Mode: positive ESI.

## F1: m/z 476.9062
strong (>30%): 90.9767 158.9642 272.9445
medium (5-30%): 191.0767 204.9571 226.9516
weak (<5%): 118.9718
Likely inorganic or metal-containing ion. Confidence 0.80. RT = 1.0 min

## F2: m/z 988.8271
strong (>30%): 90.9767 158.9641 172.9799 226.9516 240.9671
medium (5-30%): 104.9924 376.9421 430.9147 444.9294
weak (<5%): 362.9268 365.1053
Likely salt cluster ion: C15H16O28Na15+. Confidence 0.92. RT = 1.0 min

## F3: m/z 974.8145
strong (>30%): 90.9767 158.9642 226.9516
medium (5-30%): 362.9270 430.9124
Likely salt cluster ion: C14H10O24F6Na13+. Confidence 0.88. RT = 1.0 min

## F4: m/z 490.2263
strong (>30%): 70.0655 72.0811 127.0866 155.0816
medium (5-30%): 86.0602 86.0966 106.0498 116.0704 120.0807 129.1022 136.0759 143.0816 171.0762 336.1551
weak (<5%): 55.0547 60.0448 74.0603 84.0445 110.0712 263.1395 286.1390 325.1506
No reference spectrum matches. Formula: undetermined. Fragments with one fitting formula: 155.0816 C7H11N2O2+, 127.0866 C6H11N2O+, 70.0655 C4H8N+. RT = 4.2 min

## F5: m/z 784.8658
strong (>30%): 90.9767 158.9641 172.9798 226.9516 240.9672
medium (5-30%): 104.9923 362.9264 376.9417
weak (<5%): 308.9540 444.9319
Likely salt cluster ion: C12H13O22Na12+. Confidence 0.58. RT = 1.0 min

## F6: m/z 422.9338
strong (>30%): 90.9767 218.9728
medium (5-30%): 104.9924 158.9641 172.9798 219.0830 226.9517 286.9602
Likely inorganic or metal-containing ion. Confidence 0.80. RT = 1.0 min

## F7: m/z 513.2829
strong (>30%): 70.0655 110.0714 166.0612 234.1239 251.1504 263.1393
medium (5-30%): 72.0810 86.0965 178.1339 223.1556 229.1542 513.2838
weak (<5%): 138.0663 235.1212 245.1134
Assigned ions: 263.1393 C14H19N2O3+, 251.1504 C12H19N4O2+, 166.0612 C7H8N3O2+, 70.0655 C4H8N+. Tentatively Angiotensin I/II (5-8), CCC(C)C(N)C(=O)NC(Cc1cnc[nH]1)C(=O)N1CCCC1C(=O)NC(Cc1ccccc1)C(=O)O or a related isomer (C26H36N6O5, [M+H]+). Likely class: Polypeptides. Confidence 0.53. RT = 4.1 min.
Possible structures for C26H36N6O5 [M+H]+ (probability): Angiotensin I/II (5-8), CCC(C)C(N)C(=O)NC(Cc1cnc[nH]1)C(=O)N1CCCC1C(=O)NC(Cc1ccccc1)C(=O)O, p=0.53; CC(C)CC(N)C(=O)NC(Cc1cnc[nH]1)C(=O)N1CCCC1C(=O)NC(Cc1ccccc1)C(=O)O (in silico), p=0.05; something else, p=0.42

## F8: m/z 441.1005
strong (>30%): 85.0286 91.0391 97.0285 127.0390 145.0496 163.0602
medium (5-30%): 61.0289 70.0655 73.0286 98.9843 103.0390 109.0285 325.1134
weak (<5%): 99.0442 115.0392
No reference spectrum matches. Formula candidates: C14H21N2O14+ 0.14. Fragments with one fitting formula: 163.0602 C6H11O5+, 145.0496 C6H9O4+, 85.0286 C4H5O2+. RT = 1.2 min

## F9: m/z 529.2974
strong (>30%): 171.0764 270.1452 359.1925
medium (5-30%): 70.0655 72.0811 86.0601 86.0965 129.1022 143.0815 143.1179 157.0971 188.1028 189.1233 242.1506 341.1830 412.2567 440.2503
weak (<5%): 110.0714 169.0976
Main product ions: 359.1925 C15H27N4O6+, 171.0764 C7H11N2O3+. C23H41N6O8+; most likely C23H40N6O8 as [M+H]+. No structure assigned. Likely class: Carboxylic acids and derivatives. Confidence 0.90. RT = 4.3 min

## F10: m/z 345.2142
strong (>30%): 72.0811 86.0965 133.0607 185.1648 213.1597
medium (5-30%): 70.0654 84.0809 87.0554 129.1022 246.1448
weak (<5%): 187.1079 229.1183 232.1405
C15H29N4O5+; most likely C15H28N4O5 as [M+H]+. No structure assigned. Likely class: Polypeptides. Confidence 1.00. RT = 1.4 min.
Possible structures for C15H28N4O5 [M+H]+ (probability): Val-Leu-Asn, CC(C)CC(NC(=O)C(N)C(C)C)C(=O)NC(CC(N)=O)C(=O)O, p=0.21; Val-Ile-Asn, CCC(C)C(NC(=O)C(N)C(C)C)C(=O)NC(CC(N)=O)C(=O)O, p=0.08; something else, p=0.71

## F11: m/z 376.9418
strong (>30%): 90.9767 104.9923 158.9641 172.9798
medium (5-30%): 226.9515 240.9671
Likely salt cluster ion: C6H3O6F6Na4+. Confidence 0.94. RT = 1.0 min

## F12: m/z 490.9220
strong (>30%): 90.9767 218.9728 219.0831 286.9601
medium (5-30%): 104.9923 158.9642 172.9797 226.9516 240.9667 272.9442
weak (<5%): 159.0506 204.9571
Likely inorganic or metal-containing ion. Confidence 0.80. RT = 1.0 min

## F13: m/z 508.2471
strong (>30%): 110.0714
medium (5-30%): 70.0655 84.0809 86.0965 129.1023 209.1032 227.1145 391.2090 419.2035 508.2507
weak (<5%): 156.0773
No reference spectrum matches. Formula: undetermined. Fragments with one fitting formula: 110.0714 C5H8N3+, 86.0965 C5H12N+, 84.0809 C5H10N+. RT = 2.6 min

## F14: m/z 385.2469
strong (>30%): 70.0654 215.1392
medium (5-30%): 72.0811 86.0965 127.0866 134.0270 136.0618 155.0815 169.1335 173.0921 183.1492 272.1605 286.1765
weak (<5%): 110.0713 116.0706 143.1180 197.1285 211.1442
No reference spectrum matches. Formula: undetermined. Fragments with one fitting formula: 173.0921 C7H13N2O3+, 86.0965 C5H12N+, 70.0654 C4H8N+. RT = 1.1 min

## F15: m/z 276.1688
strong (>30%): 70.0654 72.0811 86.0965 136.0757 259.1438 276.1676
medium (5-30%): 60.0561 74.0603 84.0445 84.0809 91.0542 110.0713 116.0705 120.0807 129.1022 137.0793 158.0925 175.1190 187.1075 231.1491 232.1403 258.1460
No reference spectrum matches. Formula: undetermined. Fragments with one fitting formula: 86.0965 C5H12N+, 72.0811 C4H10N+, 70.0654 C4H8N+. RT = 1.1 min

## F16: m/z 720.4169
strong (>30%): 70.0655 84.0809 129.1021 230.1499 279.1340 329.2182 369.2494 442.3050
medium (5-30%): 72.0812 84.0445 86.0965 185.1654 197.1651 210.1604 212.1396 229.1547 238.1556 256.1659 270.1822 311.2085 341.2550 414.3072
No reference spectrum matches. Formula: undetermined. Fragments with one fitting formula: 129.1021 C6H13N2O+, 84.0809 C5H10N+, 70.0655 C4H8N+. RT = 4.4 min

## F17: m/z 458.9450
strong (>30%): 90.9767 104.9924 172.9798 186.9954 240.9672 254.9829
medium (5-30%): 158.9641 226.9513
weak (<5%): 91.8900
Likely inorganic or metal-containing ion. Confidence 0.65. RT = 1.0 min

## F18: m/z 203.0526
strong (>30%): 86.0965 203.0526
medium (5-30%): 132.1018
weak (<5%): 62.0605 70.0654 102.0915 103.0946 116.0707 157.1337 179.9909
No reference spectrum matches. Formula: undetermined. RT = 1.2 min

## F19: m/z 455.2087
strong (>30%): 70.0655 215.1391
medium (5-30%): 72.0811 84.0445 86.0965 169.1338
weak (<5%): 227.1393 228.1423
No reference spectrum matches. Formula: undetermined. Fragments with one fitting formula: 86.0965 C5H12N+, 84.0445 C4H6NO+, 70.0655 C4H8N+. RT = 4.4 min

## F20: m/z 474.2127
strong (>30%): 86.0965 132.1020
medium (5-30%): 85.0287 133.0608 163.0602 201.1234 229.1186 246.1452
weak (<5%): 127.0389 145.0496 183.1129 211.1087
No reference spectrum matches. Formula: undetermined. Fragments with one fitting formula: 132.1020 C6H14NO2+, 86.0965 C5H12N+, 85.0287 C4H5O2+. RT = 1.3 min

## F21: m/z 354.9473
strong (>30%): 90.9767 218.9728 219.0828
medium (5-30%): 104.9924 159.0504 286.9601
Likely inorganic or metal-containing ion. Confidence 0.80. RT = 1.0 min

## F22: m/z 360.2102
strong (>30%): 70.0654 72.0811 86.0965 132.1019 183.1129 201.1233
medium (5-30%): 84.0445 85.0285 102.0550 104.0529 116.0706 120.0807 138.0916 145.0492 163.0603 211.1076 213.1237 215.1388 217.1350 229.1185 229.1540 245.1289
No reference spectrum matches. Formula: undetermined. Fragments with one fitting formula: 132.1019 C6H14NO2+, 86.0965 C5H12N+, 70.0654 C4H8N+. RT = 3.4 min

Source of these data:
Source: Bacteroides thetaiotaomicron
Acquired on: Q Exactive
Medium: PSB
Strain: VPI-5482
Time: 0 h
Treatment: Cheese extract
Extract: C18 SPE, methanol-water (1:1)
Method: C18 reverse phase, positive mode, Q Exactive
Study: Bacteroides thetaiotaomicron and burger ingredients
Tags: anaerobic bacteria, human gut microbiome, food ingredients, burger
